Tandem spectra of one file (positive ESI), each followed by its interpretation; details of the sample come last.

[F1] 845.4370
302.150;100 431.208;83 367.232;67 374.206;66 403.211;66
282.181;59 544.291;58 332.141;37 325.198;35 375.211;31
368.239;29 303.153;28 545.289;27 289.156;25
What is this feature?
No confident match or formula. It comes off at 278 s.

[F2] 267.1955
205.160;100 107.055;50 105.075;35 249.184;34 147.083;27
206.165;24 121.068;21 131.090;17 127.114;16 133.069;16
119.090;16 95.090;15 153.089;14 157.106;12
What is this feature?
Ion formula C16H27O3+; adduct and structure open. Much of the strong signal is not assigned to this ion. It comes off at 266 s.

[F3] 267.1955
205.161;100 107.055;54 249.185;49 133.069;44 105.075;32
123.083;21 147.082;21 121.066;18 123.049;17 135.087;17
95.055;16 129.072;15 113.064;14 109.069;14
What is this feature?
Ion formula C16H27O3+; adduct and structure open. Much of the strong signal is not assigned to this ion. It comes off at 267 s.

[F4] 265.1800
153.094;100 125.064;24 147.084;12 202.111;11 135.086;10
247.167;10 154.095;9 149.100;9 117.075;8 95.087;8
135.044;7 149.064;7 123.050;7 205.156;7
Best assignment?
Ion formula C16H25O3+; adduct and structure open. Much of the strong signal is not assigned to this ion. It comes off at 283 s.

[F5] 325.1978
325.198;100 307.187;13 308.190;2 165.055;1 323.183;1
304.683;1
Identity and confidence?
Best ion formula, uncertain: C16H30NaO5+. Estimated probability 0.64. It comes off at 270 s.
Peak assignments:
325.198: C16H30NaO5+ precursor
307.187: C16H28NaO4+ (loss of H2O)

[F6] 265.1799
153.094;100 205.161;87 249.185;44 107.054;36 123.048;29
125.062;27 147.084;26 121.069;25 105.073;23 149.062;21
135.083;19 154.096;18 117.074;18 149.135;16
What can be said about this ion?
Likely formula C16H24O3 ([M+H]+, ion C16H25O3+). Much of the strong signal is not assigned to this ion. It comes off at 265 s.

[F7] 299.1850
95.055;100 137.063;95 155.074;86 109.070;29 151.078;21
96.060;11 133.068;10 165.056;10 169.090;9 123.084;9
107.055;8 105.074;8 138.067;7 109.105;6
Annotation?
Likely formula C16H26O5 ([M+H]+, ion C16H27O5+). Much of the strong signal is not assigned to this ion. It comes off at 277 s.

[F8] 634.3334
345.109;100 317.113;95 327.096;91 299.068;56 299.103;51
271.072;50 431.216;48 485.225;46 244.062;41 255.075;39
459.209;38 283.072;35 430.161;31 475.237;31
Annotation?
Tentative formulas, best first: C32H48N3O10+, score 0.12. It comes off at 287 s.

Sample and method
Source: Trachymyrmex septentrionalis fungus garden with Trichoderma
Instrument: impact
Preparation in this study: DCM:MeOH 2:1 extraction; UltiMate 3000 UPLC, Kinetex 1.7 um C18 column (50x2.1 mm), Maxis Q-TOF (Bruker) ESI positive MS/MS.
This injection: material: fungus garden; extract: dichloromethane-methanol 2:1
Dataset: Trachymyrmex septentrionalis fungus garden colonized with Trichoderma sp JKS1879 JKS1921 and JKS1884
MassIVE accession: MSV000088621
